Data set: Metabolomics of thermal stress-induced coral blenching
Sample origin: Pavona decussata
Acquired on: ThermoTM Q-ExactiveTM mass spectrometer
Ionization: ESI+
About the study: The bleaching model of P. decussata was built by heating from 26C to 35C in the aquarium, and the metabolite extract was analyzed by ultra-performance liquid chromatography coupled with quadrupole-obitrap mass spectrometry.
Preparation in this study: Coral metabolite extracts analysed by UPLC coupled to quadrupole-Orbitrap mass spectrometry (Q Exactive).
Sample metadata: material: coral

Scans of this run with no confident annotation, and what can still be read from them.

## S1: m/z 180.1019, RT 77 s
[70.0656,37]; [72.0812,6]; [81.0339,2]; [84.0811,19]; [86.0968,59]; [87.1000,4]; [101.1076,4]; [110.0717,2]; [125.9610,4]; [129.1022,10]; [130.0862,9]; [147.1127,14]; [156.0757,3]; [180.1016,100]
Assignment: Likely formula C10H13NO2 ([M+H]+, ion C10H14NO2+).

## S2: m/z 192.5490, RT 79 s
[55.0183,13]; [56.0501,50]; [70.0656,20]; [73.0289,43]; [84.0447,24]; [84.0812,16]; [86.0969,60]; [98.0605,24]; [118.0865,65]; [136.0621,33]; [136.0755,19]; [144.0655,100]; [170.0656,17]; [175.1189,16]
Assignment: Unknown.

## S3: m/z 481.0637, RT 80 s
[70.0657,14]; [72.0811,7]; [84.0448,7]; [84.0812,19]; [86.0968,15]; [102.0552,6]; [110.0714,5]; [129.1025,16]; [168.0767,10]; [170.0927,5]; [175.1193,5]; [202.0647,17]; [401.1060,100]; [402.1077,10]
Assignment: By mass alone: 168.0767 C7H10N3O2+, 129.1025 C6H13N2O+, 102.0552 C4H8NO2+, 86.0968 C5H12N+, 84.0812 C5H10N+, 84.0448 C4H6NO+, 72.0811 C4H10N+, 70.0657 C4H8N+. Commonly read as 86.0968 (leucine or isoleucine immonium), 84.0812 (lysine or pipecolate immonium), though other structures fit.

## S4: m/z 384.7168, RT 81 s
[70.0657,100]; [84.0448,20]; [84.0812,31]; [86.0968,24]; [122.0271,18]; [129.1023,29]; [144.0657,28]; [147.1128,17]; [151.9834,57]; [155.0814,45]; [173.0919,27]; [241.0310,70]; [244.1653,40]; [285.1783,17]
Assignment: By mass alone: 173.0919 C7H13N2O3+, 147.1128 C6H15N2O2+, 144.0657 C6H10NO3+, 129.1023 C6H13N2O+, 86.0968 C5H12N+, 84.0812 C5H10N+, 84.0448 C4H6NO+, 70.0657 C4H8N+. Commonly read as 86.0968 (leucine or isoleucine immonium), 84.0812 (lysine or pipecolate immonium), 84.0448 (glutamate or glutamine fragment), though other structures fit.

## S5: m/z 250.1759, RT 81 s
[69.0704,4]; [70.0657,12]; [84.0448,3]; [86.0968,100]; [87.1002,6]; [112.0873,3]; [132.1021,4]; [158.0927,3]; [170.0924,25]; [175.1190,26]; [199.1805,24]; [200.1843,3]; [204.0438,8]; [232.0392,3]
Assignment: Ranked ion formulas (unconfirmed): C10H24N3O4+ 0.08. By mass alone: 86.0968 C5H12N+, 70.0657 C4H8N+. Commonly read as 86.0968 (leucine or isoleucine immonium), though other structures fit.

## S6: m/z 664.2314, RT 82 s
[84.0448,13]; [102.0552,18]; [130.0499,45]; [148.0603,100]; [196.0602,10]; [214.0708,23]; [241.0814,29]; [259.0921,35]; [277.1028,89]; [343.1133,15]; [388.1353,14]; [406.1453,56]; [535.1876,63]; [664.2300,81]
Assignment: Tentatively NC(CCC(=O)NC(CCC(=O)NC(CCC(=O)O)C(=O)NC(CCC(=O)NC(CCC(=O)O)C(=O)O)C(=O)O)C(=O)O)C(=O)O or a related isomer (C25H37N5O16, [M+H]+). Class: Carboxylic acids and derivatives. (p = 0.52).
Fragment ions: 664.2300: precursor; 535.1876: C20H31N4O13+; 406.1453: C15H24N3O10+; 388.1353: C15H22N3O9+; 259.0921: C10H15N2O6+; 214.0708: C9H12NO5+; 196.0602: C9H10NO4+; 148.0603: C5H10NO4+; 130.0499: C5H8NO3+; 102.0552: C4H8NO2+; 84.0448: C4H6NO+
Structure candidates for C25H37N5O16 [M+H]+, most likely first: gamma-Glu-gamma-Glu-gamma-Glu-gamma-Glu-Glu, NC(CCC(=O)NC(CCC(=O)NC(CCC(=O)NC(CCC(=O)NC(CCC(=O)O)C(=O)O)C(=O)O)C(=O)O)C(=O)O)C(=O)O 23%; NC(CCC(=O)NC(CCC(=O)O)C(=O)NC(CCC(=O)NC(CCC(=O)NC(CCC(=O)O)C(=O)O)C(=O)O)C(=O)O)C(=O)O 6%; NC(CCC(=O)NC(CCC(=O)NC(CCC(=O)O)C(=O)NC(CCC(=O)NC(CCC(=O)O)C(=O)O)C(=O)O)C(=O)O)C(=O)O 4%; NC(CCC(=O)NC(CCC(=O)NC(CCC(=O)O)C(=O)NC(CCC(=O)O)C(=O)NC(CCC(=O)O)C(=O)O)C(=O)O)C(=O)O 4%; not listed 63%

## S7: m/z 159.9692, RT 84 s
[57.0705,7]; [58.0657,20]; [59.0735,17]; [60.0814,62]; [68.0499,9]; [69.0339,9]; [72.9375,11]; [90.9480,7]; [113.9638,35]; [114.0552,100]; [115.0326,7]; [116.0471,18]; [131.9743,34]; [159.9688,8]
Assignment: Mass differences fit CO to 131.9743, CH2O2 to 113.9638.

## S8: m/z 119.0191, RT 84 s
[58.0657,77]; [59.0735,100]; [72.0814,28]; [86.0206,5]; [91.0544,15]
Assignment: Not annotated.

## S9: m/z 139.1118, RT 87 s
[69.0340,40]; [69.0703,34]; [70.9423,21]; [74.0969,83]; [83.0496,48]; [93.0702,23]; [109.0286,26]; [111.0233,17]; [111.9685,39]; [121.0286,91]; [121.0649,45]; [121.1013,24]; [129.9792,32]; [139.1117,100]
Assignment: Ion formula C9H15O+; adduct and structure open.

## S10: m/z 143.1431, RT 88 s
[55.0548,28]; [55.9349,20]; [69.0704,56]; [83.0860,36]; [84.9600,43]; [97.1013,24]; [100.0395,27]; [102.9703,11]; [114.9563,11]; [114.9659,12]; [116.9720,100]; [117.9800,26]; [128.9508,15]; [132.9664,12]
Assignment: Likely formula C9H18O ([M+H]+, ion C9H19O+). Some main peaks are unassigned, so the spectrum may be mixed.

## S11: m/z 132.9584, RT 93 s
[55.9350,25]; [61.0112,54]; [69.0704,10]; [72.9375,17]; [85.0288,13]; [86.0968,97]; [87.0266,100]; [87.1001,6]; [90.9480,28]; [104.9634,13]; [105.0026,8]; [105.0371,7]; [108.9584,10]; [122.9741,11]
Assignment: Likely inorganic or metal-containing ion. This scan alone may not settle the call. (p = 0.78)

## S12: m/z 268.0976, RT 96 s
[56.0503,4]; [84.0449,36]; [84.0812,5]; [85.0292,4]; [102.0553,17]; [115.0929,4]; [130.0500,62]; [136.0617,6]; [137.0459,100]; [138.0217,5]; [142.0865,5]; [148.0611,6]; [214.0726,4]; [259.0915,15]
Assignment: By mass alone: 148.0611 C5H10NO4+, 137.0459 C5H5N4O+, 130.0500 C5H8NO3+, 102.0553 C4H8NO2+, 84.0812 C5H10N+, 84.0449 C4H6NO+. Commonly read as 84.0449 (glutamate or glutamine fragment), though other structures fit.

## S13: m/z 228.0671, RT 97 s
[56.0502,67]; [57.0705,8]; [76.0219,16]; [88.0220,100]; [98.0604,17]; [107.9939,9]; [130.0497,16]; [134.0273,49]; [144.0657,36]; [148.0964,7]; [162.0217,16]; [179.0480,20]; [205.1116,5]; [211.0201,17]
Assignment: By mass alone: 144.0657 C6H10NO3+, 130.0497 C5H8NO3+, 56.0502 C3H6N+.

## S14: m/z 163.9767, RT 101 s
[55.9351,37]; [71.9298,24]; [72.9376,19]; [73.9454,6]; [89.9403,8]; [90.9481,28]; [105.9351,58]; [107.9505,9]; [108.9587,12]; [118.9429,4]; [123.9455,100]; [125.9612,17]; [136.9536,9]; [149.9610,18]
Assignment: Likely inorganic or metal-containing ion. (p = 0.80)

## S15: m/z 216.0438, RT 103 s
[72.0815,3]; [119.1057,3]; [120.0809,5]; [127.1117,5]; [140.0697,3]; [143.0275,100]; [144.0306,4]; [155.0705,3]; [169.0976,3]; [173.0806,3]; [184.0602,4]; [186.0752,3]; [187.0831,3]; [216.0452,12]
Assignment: Best ion formula, uncertain: C7H10N3O3S+. (p = 0.79).
Fragment ions: 216.0452: precursor; 143.0275: C5H7N2OS+ (loss of C2H3NO2)

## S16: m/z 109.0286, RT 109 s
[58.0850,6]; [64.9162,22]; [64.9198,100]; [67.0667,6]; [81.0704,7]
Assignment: Best ion formula, uncertain: C6H5O2+. Possibly formed in the source. Some main peaks are unassigned, so the spectrum may be mixed.

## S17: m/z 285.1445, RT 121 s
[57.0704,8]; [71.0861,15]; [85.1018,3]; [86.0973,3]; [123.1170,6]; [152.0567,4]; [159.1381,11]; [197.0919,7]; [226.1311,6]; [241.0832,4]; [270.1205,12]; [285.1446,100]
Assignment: Best ion formula, uncertain: C13H21N2O5+. This spectrum alone may not be enough to confirm it. (p = 0.73).
Fragment ions: 285.1446: precursor; 241.0832: C10H13N2O5+ (loss of C3H8); 226.1311: C11H18N2O3+•; 197.0919: C9H13N2O3+ (loss of C4H8O2); 159.1381: C9H19O2+; 152.0567: C4H10NO5+; 123.1170: C9H15+; 86.0973: C5H12N+; 85.1018: C6H13+; 71.0861: C5H11+; 57.0704: C4H9+
Structure candidates for C13H20N2O5 [M+H]+, most likely first: Palythene, CC=CNC1=C(OC)C(=NCC(=O)O)CC(O)(CO)C1 20%; not listed 80%

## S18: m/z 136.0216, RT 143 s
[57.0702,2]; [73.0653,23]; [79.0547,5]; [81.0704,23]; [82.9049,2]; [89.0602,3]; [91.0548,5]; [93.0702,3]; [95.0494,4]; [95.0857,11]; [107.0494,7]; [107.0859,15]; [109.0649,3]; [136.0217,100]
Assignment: Unassigned.

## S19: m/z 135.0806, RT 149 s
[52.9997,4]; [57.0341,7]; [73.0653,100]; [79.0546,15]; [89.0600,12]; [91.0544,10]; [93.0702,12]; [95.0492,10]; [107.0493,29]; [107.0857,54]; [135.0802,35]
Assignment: Ion formula C9H11O+; adduct and structure open. (p = 1.00).
Fragment ions: 135.0802: precursor; 107.0857: C8H11+ (loss of CO); 107.0493: C7H7O+ (loss of C2H4); 95.0492: C6H7O+ (loss of C3H4); 93.0702: C7H9+ (loss of C2H2O); 91.0544: C7H7+ (loss of C2H4O); 79.0546: C6H7+ (loss of C3H4O); 57.0341: C3H5O+ (loss of C6H6)
Structure candidates for C9H10O [M+H]+, most likely first: Cinnamic alcohol, OCC=Cc1ccccc1 6%; Allyl phenyl ether, C=CCOc1ccccc1 6%; not listed 88%

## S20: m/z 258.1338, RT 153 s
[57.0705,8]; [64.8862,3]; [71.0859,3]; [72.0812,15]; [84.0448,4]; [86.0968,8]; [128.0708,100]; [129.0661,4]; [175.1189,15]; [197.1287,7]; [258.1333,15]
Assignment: Best ion formula, uncertain: C12H20NO5+. (p = 0.66).
Fragment ions: 258.1333: precursor; 128.0708: C6H10NO2+; 86.0968: C5H12N+; 84.0448: C4H6NO+; 72.0812: C4H10N+; 57.0705: C4H9+

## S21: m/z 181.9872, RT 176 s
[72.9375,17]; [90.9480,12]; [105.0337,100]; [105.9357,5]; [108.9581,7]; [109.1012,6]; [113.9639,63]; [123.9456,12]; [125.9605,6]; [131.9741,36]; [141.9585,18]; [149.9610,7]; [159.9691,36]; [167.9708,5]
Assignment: Likely inorganic or metal-containing ion. (p = 0.80)

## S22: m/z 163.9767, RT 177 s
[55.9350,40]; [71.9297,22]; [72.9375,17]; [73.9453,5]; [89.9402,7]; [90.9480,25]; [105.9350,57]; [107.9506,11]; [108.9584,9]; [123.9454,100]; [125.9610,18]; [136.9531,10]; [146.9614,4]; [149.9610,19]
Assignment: Likely inorganic or metal-containing ion. (p = 0.80)

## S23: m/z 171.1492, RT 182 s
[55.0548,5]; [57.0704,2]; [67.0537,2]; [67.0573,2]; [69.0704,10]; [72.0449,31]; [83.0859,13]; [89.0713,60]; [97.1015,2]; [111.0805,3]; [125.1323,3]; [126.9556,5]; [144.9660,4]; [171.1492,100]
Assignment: Tentatively 3-Cyclohexyl-1,1-dimethylurea, CN(C)C(=O)NC1CCCCC1 (C9H18N2O, [M+H]+). (p = 0.61).
Fragment ions: 171.1492: precursor; 111.0805: C7H11O+ (loss of C2H8N2); 89.0713: C3H9N2O+ (loss of C6H10); 83.0859: C6H11+ (loss of C3H8N2O); 72.0449: C3H6NO+ (loss of C6H13N); 69.0704: C5H9+; 55.0548: C4H7+
Structure candidates for C9H18N2O [M+H]+, most likely first: 3-Cyclohexyl-1,1-dimethylurea, CN(C)C(=O)NC1CCCCC1 61%; not listed 39%

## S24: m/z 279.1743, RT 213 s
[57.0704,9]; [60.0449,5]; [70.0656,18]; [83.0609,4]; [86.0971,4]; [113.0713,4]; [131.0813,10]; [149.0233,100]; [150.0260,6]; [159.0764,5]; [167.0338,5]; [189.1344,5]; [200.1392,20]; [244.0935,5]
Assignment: By mass alone: 131.0813 C5H11N2O2+, 70.0656 C4H8N+, 57.0704 C4H9+. Commonly read as 70.0656 (proline immonium), though other structures fit.

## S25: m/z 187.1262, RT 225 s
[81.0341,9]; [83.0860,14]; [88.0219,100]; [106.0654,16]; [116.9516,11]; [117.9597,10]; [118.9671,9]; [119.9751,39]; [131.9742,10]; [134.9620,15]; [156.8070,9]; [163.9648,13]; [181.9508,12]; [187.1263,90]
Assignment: Best ion formula, uncertain: C9H19N2S+.

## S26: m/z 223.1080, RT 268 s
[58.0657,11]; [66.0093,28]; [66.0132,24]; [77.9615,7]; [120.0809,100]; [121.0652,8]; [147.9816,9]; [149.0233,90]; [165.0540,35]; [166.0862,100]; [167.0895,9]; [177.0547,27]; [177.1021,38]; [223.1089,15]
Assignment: Likely Glycyl-phenylalanine, NCC(=O)NC(Cc1ccccc1)C(=O)O or a close isomer (C11H14N2O3, [M+H]+). Class: Carboxylic acids and derivatives. (p = 0.79).
Fragment ions: 223.1089: precursor; 177.1021: C10H13N2O+ (loss of CH2O2); 177.0547: C10H9O3+ (loss of CH6N2); 166.0862: C9H12NO2+ (loss of C2H3NO); 165.0540: C9H9O3+ (loss of C2H6N2); 149.0233: C8H5O3+ (loss of C3H10N2); 121.0652: C8H9O+; 120.0809: C8H10N+; 66.0093: C4H2O+•; 58.0657: C3H8N+
Structure candidates for C11H14N2O3 [M+H]+, most likely first: Glycyl-phenylalanine, NCC(=O)NC(Cc1ccccc1)C(=O)O 79%; not listed 21%

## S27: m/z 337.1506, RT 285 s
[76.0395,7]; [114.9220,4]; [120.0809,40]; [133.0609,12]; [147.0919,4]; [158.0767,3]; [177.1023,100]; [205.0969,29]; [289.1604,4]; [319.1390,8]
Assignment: Tentatively NCC(=O)NC(Cc1ccccc1)C(=O)NCC(=O)NCC(=O)O or a related isomer (C15H20N4O5, [M+H]+). Class: Polypeptides. (p = 0.67).
Fragment ions: 205.0969: C11H13N2O2+; 177.1023: C10H13N2O+; 147.0919: C9H11N2+; 133.0609: C4H9N2O3+; 120.0809: C8H10N+; 76.0395: C2H6NO2+
Structure candidates for C15H20N4O5 [M+H]+, most likely first: NCC(=O)NC(Cc1ccccc1)C(=O)NCC(=O)NCC(=O)O 67%; not listed 33%

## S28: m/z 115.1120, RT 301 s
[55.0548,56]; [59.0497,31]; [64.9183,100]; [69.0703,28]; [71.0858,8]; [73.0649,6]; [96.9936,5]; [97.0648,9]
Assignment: Likely formula C7H14O ([M+H]+, ion C7H15O+). Class: Organooxygen compounds. (p = 0.92).
Fragment ions: 73.0649: C4H9O+ (loss of C3H6); 71.0858: C5H11+ (loss of C2H4O); 69.0703: C5H9+ (loss of C2H6O); 59.0497: C3H7O+ (loss of C4H8); 55.0548: C4H7+ (loss of C3H8O)
Structure candidates for C7H14O [M+H]+, most likely first: 3-Methylhexanal, CCCC(C)CC=O 7%; 4-methyl-2-hexanone, CCC(C)CC(C)=O 7%; Heptanal, CCCCCCC=O 7%; 5-Methyl-2-hexanone, CC(=O)CCC(C)C 6%; heptan-2-one, CCCCCC(C)=O 6%; not listed 67%

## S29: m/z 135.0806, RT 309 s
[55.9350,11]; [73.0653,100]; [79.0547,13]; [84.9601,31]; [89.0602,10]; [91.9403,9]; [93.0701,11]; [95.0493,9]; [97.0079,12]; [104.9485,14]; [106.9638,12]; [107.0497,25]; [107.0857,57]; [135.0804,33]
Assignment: Ion formula C9H11O+; adduct and structure open.
